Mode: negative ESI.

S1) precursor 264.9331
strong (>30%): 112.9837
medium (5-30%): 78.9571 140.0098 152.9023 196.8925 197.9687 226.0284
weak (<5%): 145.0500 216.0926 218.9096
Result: Reads as inorganic or metal-containing ion. Retention time: 0.8 min. Collision energy 30.

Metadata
Organism or sample type: Homo sapiens
Time: 72 h pyruvate deprivation
Strain: RKO
Method: negative mode, HSS T3 reversed phase
Treatment: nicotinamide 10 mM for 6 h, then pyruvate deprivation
Material: colorectal cancer cells
Genotype: SIRT3 knockdown (shSIRT3)
Title: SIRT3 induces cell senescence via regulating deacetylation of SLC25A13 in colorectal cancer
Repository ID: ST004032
